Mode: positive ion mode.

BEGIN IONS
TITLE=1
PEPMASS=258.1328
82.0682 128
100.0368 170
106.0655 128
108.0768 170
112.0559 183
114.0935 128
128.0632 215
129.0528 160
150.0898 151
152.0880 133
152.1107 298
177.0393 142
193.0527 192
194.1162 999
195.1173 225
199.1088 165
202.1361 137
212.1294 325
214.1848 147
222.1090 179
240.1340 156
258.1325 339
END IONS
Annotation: Tentative composition C12H20NO5+. A better scan would help confirm this. Retention 158 s.

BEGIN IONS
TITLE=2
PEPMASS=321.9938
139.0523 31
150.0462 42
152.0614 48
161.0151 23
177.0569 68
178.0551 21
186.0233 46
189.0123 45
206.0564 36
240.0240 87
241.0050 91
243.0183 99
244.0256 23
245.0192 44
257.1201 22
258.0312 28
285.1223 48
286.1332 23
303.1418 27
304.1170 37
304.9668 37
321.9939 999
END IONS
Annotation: Tentative composition C14H9ClNO4S+. A better scan would help confirm this. Retention 161 s.

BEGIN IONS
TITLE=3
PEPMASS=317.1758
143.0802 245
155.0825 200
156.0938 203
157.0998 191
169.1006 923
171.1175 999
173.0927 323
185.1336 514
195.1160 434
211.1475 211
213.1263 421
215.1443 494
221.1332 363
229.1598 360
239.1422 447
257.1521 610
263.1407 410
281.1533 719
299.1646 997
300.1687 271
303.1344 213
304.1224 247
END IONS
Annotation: Neutral losses: H2O to 299.1646, 2 H2O to 281.1533, C5H8O4 to 185.1336, C6H10O4 to 171.1175. Low-mass fragments fit 169.1006 C13H13+. Retention 163 s.

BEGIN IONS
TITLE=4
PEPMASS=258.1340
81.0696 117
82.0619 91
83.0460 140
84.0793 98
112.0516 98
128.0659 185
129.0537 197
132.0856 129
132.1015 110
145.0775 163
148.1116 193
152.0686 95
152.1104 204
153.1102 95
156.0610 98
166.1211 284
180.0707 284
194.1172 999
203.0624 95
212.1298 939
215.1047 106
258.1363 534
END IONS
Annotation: Neutral losses: CH2O2 + H2O to 194.1172. Low-mass fragments fit 148.1116 C10H14N+, 132.1015 C6H14NO2+, 81.0696 C6H9+. Retention 164 s.

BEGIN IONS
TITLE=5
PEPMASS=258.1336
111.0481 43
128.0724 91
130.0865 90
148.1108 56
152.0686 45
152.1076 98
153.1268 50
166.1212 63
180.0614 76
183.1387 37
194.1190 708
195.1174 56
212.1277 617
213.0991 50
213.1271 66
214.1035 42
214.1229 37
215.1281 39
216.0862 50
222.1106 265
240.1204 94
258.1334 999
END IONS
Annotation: Ion formula C12H20NO5+; adduct and structure open. A better scan would help confirm this. Retention 164 s.

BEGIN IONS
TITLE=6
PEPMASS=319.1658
108.0793 199
126.0925 157
148.0753 559 C9H10NO+ (loss of C8H13NO3)
150.0915 353 C9H12NO+ (loss of C8H11NO3)
166.0861 715 C9H12NO2+ (loss of C8H11NO2)
168.1015 999 C9H14NO2+ (loss of C8H9NO2)
178.0867 327 C10H12NO2+ (loss of C7H11NO2)
194.0809 481 C10H12NO3+ (loss of C7H11NO)
196.0929 403
229.1326 283 C14H17N2O+ (loss of C3H6O3)
257.1288 440 C15H17N2O2+ (loss of C2H6O2)
261.1608 175
271.1461 325
273.1627 322
275.1771 176
289.1524 293
291.1732 159
293.1899 223
299.1372 260
300.1415 190
301.1584 333
303.1722 548
END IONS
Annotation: Ion C17H23N2O4+, likely [M+H]+ of C17H22N2O4; structure open. A better scan would help confirm this. Confidence 0.72. Retention 169 s.

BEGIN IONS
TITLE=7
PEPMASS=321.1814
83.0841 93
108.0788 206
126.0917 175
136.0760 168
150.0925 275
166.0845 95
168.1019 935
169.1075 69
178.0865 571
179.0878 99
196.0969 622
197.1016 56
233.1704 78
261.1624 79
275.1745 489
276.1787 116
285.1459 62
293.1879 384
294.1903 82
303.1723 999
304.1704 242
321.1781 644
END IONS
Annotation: Neutral losses: CH2O2 to 275.1745. Low-mass fragments fit 168.1019 C9H14NO2+, 136.0760 C8H10NO+, 126.0917 C7H12NO+. Retention 171 s.

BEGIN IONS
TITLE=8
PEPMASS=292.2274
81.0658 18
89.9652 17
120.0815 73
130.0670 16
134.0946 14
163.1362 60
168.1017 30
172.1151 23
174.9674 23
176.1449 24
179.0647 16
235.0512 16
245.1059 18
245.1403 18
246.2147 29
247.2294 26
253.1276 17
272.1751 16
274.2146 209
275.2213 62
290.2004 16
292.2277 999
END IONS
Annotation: Ion C18H30NO2+, likely [M+H]+ of C18H29NO2; structure open. Retention 178 s.

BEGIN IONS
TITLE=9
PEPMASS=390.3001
107.0826 58
121.0985 52
123.1147 52
144.0912 42
145.1024 41
161.1282 46
213.1634 53 C16H21+ (loss of C8H19NO3)
215.1796 44 C16H23+ (loss of C8H17NO3)
227.1449 70
229.1576 57 C16H21O+ (loss of C8H19NO2)
241.1570 42
243.1745 51 C17H23O+ (loss of C7H17NO2)
245.1517 128
309.2569 337 C23H33+ (loss of CH7NO3)
310.2619 67
337.2542 247
338.2553 95
355.2622 712 C24H35O2+ (loss of H2O + NH3)
356.2667 198
372.2875 337 C24H38NO2+ (loss of H2O)
373.2883 109
390.3008 999 C24H40NO3+ (precursor)
END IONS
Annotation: Ion formula C24H40NO3+; adduct and structure open. A better scan would help confirm this. Confidence 0.98. Retention 181 s.
Possible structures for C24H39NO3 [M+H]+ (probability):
- CC(CCC(N)=O)C1CCC2C3C(=O)CC4CC(O)CCC4(C)C3CCC12C: 0.13
- CC(CCC(=O)O)C1C(N)CC2C3CCC4CCCCC4(C)C3CC(=O)C21C: 0.07
- CC(CCC(=O)O)C1CCC2C3CCC4CCCC(N)C4(C)C3CC(=O)C12C: 0.07
- CC(CCC(=O)O)C1CCC2C3CCC4CCCCC4(C)C3C(N)C(=O)C12C: 0.05
- CC(CCC(N)=O)C1CCC2C3CCC4CC(O)CCC4(C)C3CC(=O)C12C (in silico): 0.03
- other: 0.65

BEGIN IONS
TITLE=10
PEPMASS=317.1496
86.0957 214 C5H12N+
134.0583 97
156.1409 120
170.1579 164
184.1315 73
185.1140 72
198.1461 95
201.1395 90
202.1233 77
213.1087 97
229.1305 658
230.1322 61
254.1198 62
257.1285 505 C15H17N2O2+ (loss of C2H4O2)
258.1251 87
270.2018 67
271.1431 591 C16H19N2O2+ (loss of CH2O2)
289.1547 999 C16H21N2O3+ (loss of CO)
290.1586 214
299.1365 811
300.1470 199 C17H20N2O3+•
317.1483 998 C17H21N2O4+ (precursor)
END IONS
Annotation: Ion C17H21N2O4+, likely [M+H]+ of C17H20N2O4; structure open. Confidence 0.82. Retention 185 s.

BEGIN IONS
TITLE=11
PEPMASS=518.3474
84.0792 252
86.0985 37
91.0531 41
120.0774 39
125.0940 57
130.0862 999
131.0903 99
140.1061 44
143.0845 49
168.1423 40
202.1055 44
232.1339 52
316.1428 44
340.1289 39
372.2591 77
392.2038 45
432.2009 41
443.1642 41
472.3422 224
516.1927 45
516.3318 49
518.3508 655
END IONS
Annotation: Neutral losses: CH2O2 to 472.3422. Low-mass fragments fit 130.0862 C6H12NO2+. Retention 185 s.

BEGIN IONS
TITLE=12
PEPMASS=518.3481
84.0813 73 C5H10N+
85.0884 80
88.0385 125 C3H6NO2+
128.0683 78
130.0858 999 C6H12NO2+
131.0847 153 C10H11+
148.1171 57
199.0712 49
209.1609 73
222.1396 82
225.1620 62
245.1925 50
246.1812 82
284.1787 64
301.2175 47
317.0834 64
428.1367 49
452.2034 47
454.3312 68 C29H44NO3+ (loss of CH2O2 + H2O)
455.7513 57
472.3379 168
518.3479 647 C30H48NO6+ (precursor)
END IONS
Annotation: Tentative composition C30H48NO6+. Confidence 0.57. Retention 186 s.

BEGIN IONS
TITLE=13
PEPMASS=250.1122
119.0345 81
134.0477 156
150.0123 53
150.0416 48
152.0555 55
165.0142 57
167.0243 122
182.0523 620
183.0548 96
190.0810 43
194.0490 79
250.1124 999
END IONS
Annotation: Tentative composition C11H16N5S+. A better scan would help confirm this. Retention 187 s.

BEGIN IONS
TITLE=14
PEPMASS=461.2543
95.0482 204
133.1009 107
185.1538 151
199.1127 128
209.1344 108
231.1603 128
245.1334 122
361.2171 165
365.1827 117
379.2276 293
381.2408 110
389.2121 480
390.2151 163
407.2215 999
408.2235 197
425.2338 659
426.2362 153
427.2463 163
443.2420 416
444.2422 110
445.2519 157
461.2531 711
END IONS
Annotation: Tentative composition C26H37O7+. A better scan would help confirm this. Retention 191 s.

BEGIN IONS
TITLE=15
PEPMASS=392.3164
83.0841 99
95.0855 105 C7H11+
107.0851 109 C8H11+
109.1026 142
119.0855 181 C9H11+
121.1008 99 C9H13+
133.0998 117 C10H13+
135.1162 164 C10H15+
145.1003 117 C11H13+
147.1173 98 C11H15+
149.1318 129 C11H17+
159.1160 97 C12H15+
161.1323 99 C12H17+
201.1616 140
247.1693 167 C16H23O2+ (loss of C8H19NO)
275.2015 114
339.2686 109 C24H35O+ (loss of 2 H2O + NH3)
357.2789 999 C24H37O2+ (loss of H2O + NH3)
358.2851 299
374.3054 893 C24H40NO2+ (loss of H2O)
375.3084 240
392.3155 559 C24H42NO3+ (precursor)
END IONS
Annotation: [M+H]+ of C24H41NO3; a weak lead is CC(CCC(=O)O)C1CCC2C3C(O)CC4CC(N)CCC4(C)C3CCC12C or something close to it. Class: Steroids and steroid derivatives. Confidence 0.51. Retention 192 s.
Possible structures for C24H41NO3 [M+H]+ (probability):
- CC(CCC(=O)O)C1CCC2C3C(O)CC4CC(N)CCC4(C)C3CCC12C: 0.12
- CC(CCC(=O)O)C1CCC2C3CCC4CC(N)CCC4(C)C3CC(O)C12C: 0.08
- other: 0.80

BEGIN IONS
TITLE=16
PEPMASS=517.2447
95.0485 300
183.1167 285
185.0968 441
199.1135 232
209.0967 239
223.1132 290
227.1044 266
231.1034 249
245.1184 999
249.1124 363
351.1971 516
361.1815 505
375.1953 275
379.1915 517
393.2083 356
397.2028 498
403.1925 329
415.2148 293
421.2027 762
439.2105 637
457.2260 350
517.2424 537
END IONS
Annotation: Ion formula C28H37O9+; adduct and structure open. A better scan would help confirm this. Retention 194 s.

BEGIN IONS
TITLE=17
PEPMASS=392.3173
95.0858 120 C7H11+
107.0842 247 C8H11+
109.1000 131 C8H13+
133.1004 214 C10H13+
135.1321 122
143.0918 113
145.1001 78 C11H13+
147.1195 160
159.1172 80 C12H15+
162.0977 80
175.1513 178
201.1670 93
215.1814 109
236.1801 76
247.1697 116 C16H23O2+ (loss of C8H19NO)
339.2789 93
354.2416 80
357.2766 983 C24H37O2+ (loss of H2O + NH3)
358.2837 258
374.3056 999 C24H40NO2+ (loss of H2O)
375.3048 156
392.3195 452 C24H42NO3+ (precursor)
END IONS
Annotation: Tentative composition C24H42NO3+. Confidence 0.84. Retention 194 s.

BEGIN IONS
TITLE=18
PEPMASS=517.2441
95.0489 426 C6H7O+
185.0963 452 C13H13O+
199.1124 301
223.1097 198
231.1016 185 C14H15O3+
237.1275 178 C17H17O+
245.1179 999
249.1129 248
283.1346 278
333.1850 181 C23H25O2+ (loss of C5H12O7)
351.1955 531 C23H27O3+ (loss of C5H10O6)
361.1798 209
379.1912 551
380.1956 187
393.2040 235 C25H29O4+ (loss of C3H8O5)
397.2010 651 C24H29O5+ (loss of C4H8O4)
403.1889 248 C26H27O4+ (loss of C2H10O5)
415.2111 286 C24H31O6+ (loss of C4H6O3)
421.2035 496
439.2117 633 C26H31O6+ (loss of C2H6O3)
457.2223 343 C26H33O7+ (loss of C2H4O2)
517.2430 462 C28H37O9+ (precursor)
END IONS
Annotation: Ion C28H37O9+, likely [M+H]+ of C28H36O9; structure open. Confidence 0.93. Retention 195 s.

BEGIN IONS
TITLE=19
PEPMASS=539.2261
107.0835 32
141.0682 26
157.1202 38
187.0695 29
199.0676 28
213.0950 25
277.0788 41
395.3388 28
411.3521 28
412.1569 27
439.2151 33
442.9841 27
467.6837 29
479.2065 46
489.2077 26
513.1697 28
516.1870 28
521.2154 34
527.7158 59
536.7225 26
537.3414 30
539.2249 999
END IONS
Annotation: Ion formula C28H36NaO9+; adduct and structure open. Another ion of the same compound would help confirm this. Retention 195 s.

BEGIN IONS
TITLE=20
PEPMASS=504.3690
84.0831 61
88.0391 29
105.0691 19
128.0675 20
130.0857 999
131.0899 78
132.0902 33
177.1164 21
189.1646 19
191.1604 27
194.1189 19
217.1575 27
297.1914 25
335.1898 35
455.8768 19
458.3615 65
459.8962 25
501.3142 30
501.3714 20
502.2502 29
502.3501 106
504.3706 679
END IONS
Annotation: Formula candidates: C30H50NO5+ (49% of fragment height). The first would be C30H49NO5 as [M+H]+. Assuming C30H50NO5+: assigned ions: 458.3615 C29H48NO3+, 130.0857 C6H12NO2+. Retention 202 s.

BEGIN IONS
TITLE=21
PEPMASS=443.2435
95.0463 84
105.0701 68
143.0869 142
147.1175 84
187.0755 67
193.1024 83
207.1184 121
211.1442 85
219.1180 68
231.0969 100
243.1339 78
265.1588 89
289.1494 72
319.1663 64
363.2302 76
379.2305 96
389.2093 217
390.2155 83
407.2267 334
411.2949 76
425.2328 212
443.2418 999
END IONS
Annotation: Tentative composition C26H35O6+. A better scan would help confirm this. Retention 208 s.

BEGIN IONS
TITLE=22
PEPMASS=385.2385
121.0641 292 C8H9O+
133.1009 99 C10H13+
135.0789 269
147.0808 139 C10H11O+
147.1156 93 C11H15+
159.0809 163 C11H11O+
171.0806 300 C12H11O+
173.0964 228 C12H13O+
187.1524 104
211.1082 121
215.1426 126 C15H19O+ (loss of C9H14O3)
225.1308 217
227.1467 108
241.1589 99 C17H21O+ (loss of C7H12O3)
253.1562 110
255.1789 107
321.2237 311
331.2124 206
349.2164 430 C24H29O2+ (loss of 2 H2O)
350.2166 156
367.2269 999 C24H31O3+ (loss of H2O)
368.2493 95
END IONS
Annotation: Tentative composition C24H33O4+. Confidence 0.55. Retention 209 s.

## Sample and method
Species: Homo sapiens
Instrument: maXis
Method: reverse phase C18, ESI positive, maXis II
Extract: methanol-water (1:1)
Clinical group: healthy
Material: feces
Title: twin study
Repository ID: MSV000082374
